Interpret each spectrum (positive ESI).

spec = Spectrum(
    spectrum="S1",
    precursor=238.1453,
    peakList=[(108.082, 304), (109.066, 991, "C7H9O+ (loss of C6H11NO2)"), (119.087, 627, "C9H11+ (loss of C4H9NO3)"), (121.089, 271), (136.113, 2468, "C9H14N+ (loss of C4H6O3)"), (137.096, 350), (148.077, 1918, "C9H10NO+ (loss of C4H10O2)"), (149.082, 395), (150.129, 527, "C10H16N+ (loss of C3H4O3)"), (162.093, 203), (178.124, 10000, "C11H16NO+ (loss of C2H4O2)"), (179.127, 844), (238.145, 997, "precursor")]
)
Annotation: C13H20NO3+; most likely C13H19NO3 as [M+H]+. No structure assigned. Retention time: 330 s.

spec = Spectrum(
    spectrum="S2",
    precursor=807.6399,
    peakList=[(86.097, 600, "C5H12N+"), (146.984, 1160, "C2H5NaO4P+"), (184.075, 10000), (185.078, 384), (605.555, 366), (624.569, 3662), (625.571, 1298), (626.577, 316), (627.531, 455), (748.562, 4126), (749.562, 1770), (750.577, 247), (751.531, 576), (807.636, 3447, "precursor")]
)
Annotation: Ion formula probably C45H89N2NaO6P+. Retention time: 592 s.

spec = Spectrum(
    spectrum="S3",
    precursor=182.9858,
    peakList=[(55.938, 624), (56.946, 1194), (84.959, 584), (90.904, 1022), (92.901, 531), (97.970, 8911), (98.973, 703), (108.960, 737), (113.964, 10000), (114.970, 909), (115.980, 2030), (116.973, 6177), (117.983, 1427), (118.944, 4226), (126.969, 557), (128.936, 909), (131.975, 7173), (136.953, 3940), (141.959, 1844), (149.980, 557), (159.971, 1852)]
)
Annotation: Reads as inorganic or metal-containing ion. Retention time: 802 s.

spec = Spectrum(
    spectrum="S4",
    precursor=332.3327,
    peakList=[(91.056, 441, "C7H7+"), (104.063, 222), (117.071, 614, "C9H9+"), (119.086, 10000, "C9H11+"), (120.090, 1415), (149.061, 1067), (212.239, 1210, "C14H30N+ (loss of C9H12)"), (332.331, 699, "precursor")]
)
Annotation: Likely dodecyl-[(4-ethylphenyl)methyl]-dimethylazanium, CCCCCCCCCCCC[N+](C)(C)Cc1ccc(CC)cc1 or a close isomer (C23H42N, [M]+). Likely class: Benzene and substituted derivatives. Retention time: 448 s.
Chance of each structure for C23H42N [M]+: 0.72 dodecyl-[(4-ethylphenyl)methyl]-dimethylazanium, CCCCCCCCCCCC[N+](C)(C)Cc1ccc(CC)cc1; 0.28 other

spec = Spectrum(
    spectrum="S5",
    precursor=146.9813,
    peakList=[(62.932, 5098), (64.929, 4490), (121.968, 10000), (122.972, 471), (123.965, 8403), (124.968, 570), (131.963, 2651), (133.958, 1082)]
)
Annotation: Reads as inorganic or metal-containing ion. Retention time: 786 s.

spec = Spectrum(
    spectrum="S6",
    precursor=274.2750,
    peakList=[(106.085, 535), (189.058, 483), (256.265, 1384, "C16H34NO+ (loss of H2O)"), (274.274, 10000, "precursor")]
)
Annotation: The ion is C16H36NO2+. Retention time: 348 s.
Chance of each structure: 0.30 Palmitic acid, CCCCCCCCCCCCCCCC(=O)O as [M+NH4]+; 0.05 Lauryldiethanolamine, CCCCCCCCCCCCN(CCO)CCO as [M+H]+; 0.65 other

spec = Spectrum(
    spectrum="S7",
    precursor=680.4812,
    peakList=[(99.083, 1716), (365.138, 2177), (439.209, 1787), (495.267, 9224, "C30H40O4P+ (loss of C12H27N)"), (496.271, 2532), (551.329, 10000, "C34H48O4P+ (loss of C8H19N)"), (552.328, 3965, "C33H47NO4P+ (loss of C9H20)"), (607.387, 5415), (608.394, 2407, "C37H55NO4P+ (loss of C5H12)"), (663.458, 7290, "C42H64O4P+ (loss of NH3)"), (664.453, 3557, "C41H63NO4P+ (loss of CH4)"), (677.411, 3540)]
)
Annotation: Ion formula probably C42H67NO4P+. Likely class: Organic phosphoric acids and derivatives. Retention time: 711 s.

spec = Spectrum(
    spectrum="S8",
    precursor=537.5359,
    peakList=[(281.299, 1611, "C18H37N2+"), (282.281, 10000, "C18H36NO+"), (283.286, 2637), (284.288, 383), (299.307, 3193, "C18H39N2O+"), (300.310, 357), (535.324, 333), (537.540, 490, "precursor")]
)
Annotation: [M+H]+ of C34H68N2O2; a weak lead is N-[2-(hexadecanoylamino)ethyl]hexadecanamide, CCCCCCCCCCCCCCCC(=O)NCCNC(=O)CCCCCCCCCCCCCCC or something close to it. Likely class: Fatty Acyls. Retention time: 717 s.
Chance of each structure for C34H68N2O2 [M+H]+: 0.68 N-[2-(hexadecanoylamino)ethyl]hexadecanamide, CCCCCCCCCCCCCCCC(=O)NCCNC(=O)CCCCCCCCCCCCCCC; 0.32 other

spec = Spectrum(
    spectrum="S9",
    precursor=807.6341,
    peakList=[(86.098, 459, "C5H12N+"), (146.983, 1121, "C2H5NaO4P+"), (184.074, 10000), (185.077, 454), (624.568, 4524), (625.570, 1736), (627.533, 377), (748.561, 4558), (749.568, 1503), (750.563, 779), (807.635, 3562, "precursor")]
)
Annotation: Ion formula probably C45H89N2NaO6P+. Retention time: 551 s.

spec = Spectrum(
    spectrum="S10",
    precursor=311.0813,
    peakList=[(92.051, 1384, "C6H6N+ (piece *c1ccc(N)cc1)"), (108.045, 2800, "C6H6NO+"), (109.048, 212), (125.061, 202), (127.052, 323), (141.055, 261), (154.062, 953, "C6H8N3O2+ (piece *Nc1cc(OC)nc(OC)n1)"), (155.070, 758), (156.013, 4280, "C6H6NO2S+ (piece *S(=O)(=O)c1ccc(N)cc1)"), (156.078, 10000, "C6H10N3O2+ (piece *Nc1cc(OC)nc(OC)n1)"), (157.013, 262), (157.081, 734), (173.060, 725), (218.024, 945, "C6H8N3O4S+ (piece *S(=O)(=O)Nc1cc(OC)nc(OC)n1)"), (230.080, 498), (236.034, 250), (245.105, 1160, "C12H13N4O2+ (loss of H2O2S)"), (311.082, 2563, "precursor")]
)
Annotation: [M+H]+ of C12H14N4O4S, probably Sulfadimethoxine, COc1cc(NS(=O)(=O)c2ccc(N)cc2)nc(OC)n1. Likely class: Benzene and substituted derivatives. Retention time: 261 s.
Chance of each structure for C12H14N4O4S [M+H]+: 0.79 Sulfadimethoxine, COc1cc(NS(=O)(=O)c2ccc(N)cc2)nc(OC)n1; 0.09 sulphamoprine, COc1cc(OC)nc(NS(=O)(=O)c2ccc(N)cc2)n1; 0.05 Sulfadoxine, COc1ncnc(NS(=O)(=O)c2ccc(N)cc2)c1OC; 0.07 other

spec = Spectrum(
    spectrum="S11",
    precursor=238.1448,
    peakList=[(108.081, 816, "C7H10N+ (loss of C6H10O3)"), (109.067, 766), (119.086, 957, "C9H11+ (loss of C4H9NO3)"), (120.081, 219), (121.092, 462), (136.113, 2489, "C9H14N+ (loss of C4H6O3)"), (137.094, 420), (148.076, 1740, "C9H10NO+ (loss of C4H10O2)"), (150.129, 385), (178.123, 10000, "C11H16NO+ (loss of C2H4O2)"), (179.126, 724), (238.144, 905, "precursor")]
)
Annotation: C13H20NO3+; most likely C13H19NO3 as [M+H]+. No structure assigned. Retention time: 327 s.

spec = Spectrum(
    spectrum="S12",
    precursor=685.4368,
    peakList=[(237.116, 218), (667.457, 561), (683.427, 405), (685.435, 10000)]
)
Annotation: The ion is C42H63NaO4P+. This ion alone may not settle the call. Retention time: 705 s.

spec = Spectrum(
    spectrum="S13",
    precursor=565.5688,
    peakList=[(281.297, 1486, "C18H37N2+"), (282.280, 8506, "C18H36NO+"), (283.283, 1887), (284.288, 234), (299.308, 2482, "C18H39N2O+"), (300.312, 401), (309.324, 1356), (310.312, 10000, "C20H40NO+"), (311.316, 1272), (327.299, 286), (327.340, 2576, "C20H43N2O+"), (328.343, 603), (563.372, 266), (565.563, 1151)]
)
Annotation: Likely N-[2-(hexadecanoylamino)ethyl]octadecanamide, CCCCCCCCCCCCCCCCCC(=O)NCCNC(=O)CCCCCCCCCCCCCCC or a close isomer (C36H72N2O2, [M+H]+). Likely class: Fatty Acyls. Retention time: 785 s.
Chance of each structure for C36H72N2O2 [M+H]+: 0.73 N-[2-(hexadecanoylamino)ethyl]octadecanamide, CCCCCCCCCCCCCCCCCC(=O)NCCNC(=O)CCCCCCCCCCCCCCC; 0.27 other

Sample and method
Mass spectrometer: maXis
Method: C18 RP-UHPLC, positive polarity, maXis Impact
Run type: blank
Study: GFOP - Food - Plate9 complex
